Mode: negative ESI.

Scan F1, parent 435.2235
55.019 (7) [C3H3O-] 57.034 (7) [C3H5O-] 58.006 (2) 59.014 (46) [C2H3O2-] 61.988 (4) 69.035 (4) 71.014 (100) [C3H3O2-] 72.993 (4) [C2HO3-] 73.030 (38) [C3H5O2-] 75.009 (2) 83.014 (24) [C4H3O2-] 85.030 (49) [C4H5O2-] 87.009 (4) [C3H3O3-] 89.025 (14) [C3H5O3-] 95.014 (8) [C5H3O2-] 97.030 (5) [C5H5O2-] 99.009 (15) [C4H3O3-] 101.024 (79) [C4H5O3-] 102.028 (2) 103.040 (7) [C4H7O3-] 113.025 (35) [C5H5O3-] 119.035 (6) [C4H7O4-] 125.025 (11) [C6H5O3-] 127.113 (2) 129.092 (3) 143.035 (7) [C6H7O4-] 145.051 (3) 153.020 (2) 159.030 (8) [C6H7O5-] 161.046 (47) [C6H9O5-] 163.061 (5) [C6H11O5-] 205.035 (2) 247.082 (5) [C10H15O7-] 289.166 (63) [C14H25O6-] 290.169 (6) 435.223 (24) [C20H35O10- precursor]
Result: [M-H]- of C20H36O10; a weak lead is C=CC(CCCCC)OC1OC(COC2OC(C)C(O)C(O)C2O)C(O)C(O)C1O or something close to it. Likely class: Fatty Acyls. Collision energy 27.5.
Possible structures for C20H36O10 [M-H]- (probability): C=CC(CCCCC)OC1OC(COC2OC(C)C(O)C(O)C2O)C(O)C(O)C1O 0.35; not listed 0.65

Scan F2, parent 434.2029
59.014 (95) [C2H3O2-] 60.017 (7) 61.988 (100) 71.014 (12) [C3H3O2-] 72.993 (2) 73.029 (5) [C3H5O2-] 79.957 (5) 80.017 (2) 83.014 (3) 85.029 (10) [C4H5O2-] 87.009 (4) 89.024 (4) [C3H5O3-] 96.009 (3) 99.009 (5) [C4H3O3-] 101.024 (10) [C4H5O3-] 105.002 (2) 109.017 (4) 113.025 (11) [C5H5O3-] 129.104 (2) 149.024 (3) 152.968 (3) 161.045 (4) [C6H9O5-] 175.024 (2) 176.010 (2) 199.134 (26) [C11H19O3-] 227.034 (10) 244.061 (3) 253.092 (2) 255.030 (10) 283.023 (7) 284.032 (11) 285.040 (7) 347.077 (13) 367.941 (2) 374.189 (12) 375.197 (3)
Result: Best ion formula, uncertain: C19H32NO10-. Collision energy 27.5.

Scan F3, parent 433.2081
57.035 (2) 58.006 (2) 59.014 (100) [C2H3O2-] 71.014 (14) [C3H3O2-] 72.993 (2) 73.029 (2) 79.958 (5) 80.965 (5) 83.014 (2) 85.029 (3) 89.024 (12) [C3H5O3-] 95.014 (2) 96.009 (3) 98.025 (3) 99.926 (2) 101.025 (11) [C4H5O3-] 104.890 (2) 113.024 (6) [C5H5O3-] 113.036 (2) 115.921 (5) 116.929 (15) 117.929 (2) 119.035 (5) [C4H7O4-] 130.088 (7) 161.045 (2) 179.056 (2) 186.956 (3) 187.110 (2) 227.072 (3) 229.778 (2) 253.054 (2) 267.197 (2) 271.062 (4) 398.140 (10) 415.160 (2) 433.208 (75) [C20H33O10- precursor]
Result: Likely formula C20H34O10 ([M-H]-, ion C20H33O10-). Collision energy 27.5.

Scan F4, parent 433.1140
59.014 (30) [C2H3O2-] 65.003 (4) 71.014 (6) [C3H3O2-] 73.012 (9) 79.957 (11) 80.965 (3) 81.035 (4) 83.014 (4) [C4H3O2-] 89.024 (4) 93.035 (5) [C6H5O-] 97.030 (5) [C5H5O2-] 99.045 (2) 101.025 (4) [C4H5O3-] 107.014 (5) 113.024 (3) 119.050 (38) [C8H7O-] 121.030 (7) [C7H5O2-] 125.024 (15) [C6H5O3-] 137.011 (3) 137.025 (4) [C7H5O3-] 143.050 (2) 145.029 (3) 149.025 (6) [C8H5O3-] 151.004 (11) 163.004 (5) 165.019 (10) [C8H5O4-] 167.035 (4) 185.948 (3) 187.040 (3) 193.014 (25) [C9H5O5-] 223.025 (4) 271.061 (9) [C15H11O5-] 313.072 (100) [C17H13O6-] 314.075 (11) 343.082 (27) [C18H15O7- (loss of C3H6O3)] 433.114 (18) [C21H21O10- precursor]
Result: [M-H]- of C21H22O10; probably 8-C-Glucosylnaringenin, O=C1CC(c2ccc(O)cc2)Oc2c1c(O)cc(O)c2C1OC(CO)C(O)C(O)C1O or a near isomer. Likely class: Flavonoids. Collision energy 27.5.
Possible structures for C21H22O10 [M-H]- (probability): Hemiphloin, O=C1CC(c2ccc(O)cc2)Oc2cc(O)c(C3OC(CO)C(O)C(O)C3O)c(O)c21 0.17; 8-C-Glucosylnaringenin, O=C1CC(c2ccc(O)cc2)Oc2c1c(O)cc(O)c2C1OC(CO)C(O)C(O)C1O 0.13; not listed 0.70

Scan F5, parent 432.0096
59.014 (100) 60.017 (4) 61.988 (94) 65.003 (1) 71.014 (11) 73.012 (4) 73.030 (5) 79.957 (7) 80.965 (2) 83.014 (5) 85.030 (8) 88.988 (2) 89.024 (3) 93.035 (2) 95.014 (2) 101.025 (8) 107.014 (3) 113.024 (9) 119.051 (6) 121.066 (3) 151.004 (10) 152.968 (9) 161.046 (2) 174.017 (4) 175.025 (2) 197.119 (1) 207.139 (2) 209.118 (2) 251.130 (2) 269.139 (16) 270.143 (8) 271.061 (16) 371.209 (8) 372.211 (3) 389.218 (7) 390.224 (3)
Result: Small ions: 113.024 C5H5O3-, 101.025 C4H5O3-, 85.030 C4H5O2-, 71.014 C3H3O2-, 59.014 C2H3O2-. No formula scored well. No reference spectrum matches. Collision energy 27.5.

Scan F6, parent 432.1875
59.014 (6) [C2H3O2-] 61.988 (100) 71.014 (1)
Result: Best ion formula, uncertain: C19H30NO10-. Collision energy 27.5.

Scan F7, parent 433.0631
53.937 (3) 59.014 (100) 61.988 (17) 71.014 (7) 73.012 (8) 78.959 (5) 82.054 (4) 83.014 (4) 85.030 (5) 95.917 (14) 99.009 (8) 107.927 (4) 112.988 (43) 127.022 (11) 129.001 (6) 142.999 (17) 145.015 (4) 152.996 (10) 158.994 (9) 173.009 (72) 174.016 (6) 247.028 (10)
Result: Small ions: 173.009 C6H5O6-, 142.999 C5H3O5-, 99.009 C4H3O3-, 71.014 C3H3O2-, 59.014 C2H3O2-. No formula scored well. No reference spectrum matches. Collision energy 27.5.

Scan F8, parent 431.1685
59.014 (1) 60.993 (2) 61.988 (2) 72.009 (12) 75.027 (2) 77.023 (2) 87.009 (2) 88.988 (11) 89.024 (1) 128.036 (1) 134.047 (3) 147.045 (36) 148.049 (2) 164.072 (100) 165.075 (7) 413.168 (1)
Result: Small ions: 72.009 C2H2NO2-. No formula scored well. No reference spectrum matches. Collision energy 27.5.

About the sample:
Species named by the depositors: Allium macrostemon
MS platform: Q Exactive
Project: Reference metabolome of Allium macrostemon, several tissues, redundant spectra removed
